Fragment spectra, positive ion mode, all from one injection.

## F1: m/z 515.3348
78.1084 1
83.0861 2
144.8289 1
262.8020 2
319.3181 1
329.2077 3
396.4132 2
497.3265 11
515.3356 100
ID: Tentative composition C29H48NaO6+. A better scan would help confirm this. Elutes at 292 s.

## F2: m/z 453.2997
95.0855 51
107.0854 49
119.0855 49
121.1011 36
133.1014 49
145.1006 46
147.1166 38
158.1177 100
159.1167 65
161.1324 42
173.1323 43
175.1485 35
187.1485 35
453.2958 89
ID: Fragments with one fitting formula: 173.1323 C13H17+, 161.1324 C12H17+, 159.1167 C12H15+, 158.1177 C8H16NO2+, 147.1166 C11H15+, 145.1006 C11H13+, 133.1014 C10H13+, 121.1011 C9H13+, 119.0855 C9H11+, 107.0854 C8H11+, 95.0855 C7H11+. Elutes at 292 s.

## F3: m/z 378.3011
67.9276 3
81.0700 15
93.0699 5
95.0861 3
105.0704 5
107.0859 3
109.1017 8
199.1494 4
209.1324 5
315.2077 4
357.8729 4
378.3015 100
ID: Tentative composition C23H40NO3+. Estimated probability 0.83. Elutes at 293 s.
Fragment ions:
  81.0700 C6H9+
  93.0699 C7H9+
  95.0861 C7H11+
  105.0704 C8H9+
  107.0859 C8H11+
  109.1017 C8H13+
  378.3015 precursor

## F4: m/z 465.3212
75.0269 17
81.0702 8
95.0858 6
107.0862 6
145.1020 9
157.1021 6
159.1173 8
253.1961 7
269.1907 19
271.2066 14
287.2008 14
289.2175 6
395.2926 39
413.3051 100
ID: The ion is C27H45O6+. A better scan would help confirm this. Elutes at 293 s.

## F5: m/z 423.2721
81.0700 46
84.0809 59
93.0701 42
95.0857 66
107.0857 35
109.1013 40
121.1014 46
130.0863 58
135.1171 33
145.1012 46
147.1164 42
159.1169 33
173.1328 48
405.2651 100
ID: Fragments with one fitting formula: 173.1328 C13H17+, 159.1169 C12H15+, 147.1164 C11H15+, 145.1012 C11H13+, 135.1171 C10H15+, 130.0863 C6H12NO2+, 121.1014 C9H13+, 109.1013 C8H13+, 107.0857 C8H11+, 95.0857 C7H11+, 93.0701 C7H9+, 84.0809 C5H10N+, 81.0700 C6H9+. Often a marker: 84.0809 (lysine or pipecolate immonium); isomers are possible. Elutes at 293 s.

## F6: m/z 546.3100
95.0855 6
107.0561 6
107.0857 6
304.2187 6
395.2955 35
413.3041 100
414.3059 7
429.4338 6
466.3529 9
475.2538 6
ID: The ion is C27H48NO8S+. A better scan would help confirm this. Elutes at 294 s.

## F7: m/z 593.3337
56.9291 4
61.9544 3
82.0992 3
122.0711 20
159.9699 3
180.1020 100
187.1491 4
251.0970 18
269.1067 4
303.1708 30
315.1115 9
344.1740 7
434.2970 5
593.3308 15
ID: [M+H]+ of C33H44N4O6; best candidate, uncertain: Urobilinogen, CCC1=C(C)C(Cc2[nH]c(Cc3[nH]c(CC4NC(=O)C(C)=C4CC)c(C)c3CCC(=O)O)c(CCC(=O)O)c2C)NC1=O. Likely class: Tetrapyrroles and derivatives. A better scan would help confirm this. Estimated probability 0.58. Elutes at 294 s.
Chance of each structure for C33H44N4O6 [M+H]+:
  0.58 Urobilinogen, CCC1=C(C)C(Cc2[nH]c(Cc3[nH]c(CC4NC(=O)C(C)=C4CC)c(C)c3CCC(=O)O)c(CCC(=O)O)c2C)NC1=O
  0.05 CCC1=C(C)C(Cc2[nH]c(Cc3[nH]c(CC4NC(=O)C(CC)=C4C)c(C)c3CCC(=O)O)c(CCC(=O)O)c2C)NC1=O
  0.37 something else
Fragment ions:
  122.0711 C6H8N3+
  180.1020 C10H14NO2+
  269.1067 C19H13N2+
  303.1708 C17H23N2O3+
  593.3308 precursor

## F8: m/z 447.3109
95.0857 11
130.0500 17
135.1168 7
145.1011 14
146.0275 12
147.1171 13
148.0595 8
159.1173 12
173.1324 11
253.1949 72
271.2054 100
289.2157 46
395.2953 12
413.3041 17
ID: C27H43O5+; most likely C27H42O5 as [M+H]+. No structure assigned. Likely class: Steroids and steroid derivatives. Estimated probability 0.87. Elutes at 295 s.
Fragment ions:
  95.0857 C7H11+
  135.1168 C10H15+
  145.1011 C11H13+
  147.1171 C11H15+
  159.1173 C12H15+
  173.1324 C13H17+
  253.1949 C19H25+
  271.2054 C19H27O+
  289.2157 C19H29O2+

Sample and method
Sample origin: Mus musculus
MS platform: Q Exactive
Run details: extract: methanol-water (1:1); method: C18 reverse phase, positive mode, Q Exactive; latitude and longitude as deposited: 42.06 N, 87.67 W; strain: C57BL/6N; treatment: MV; material: stool; time: surgery; sleep: sleep deprivation
Data set: ONR Primary - Stool
Keywords: sleep, GNPS, ONR, Stool, Metabolomics
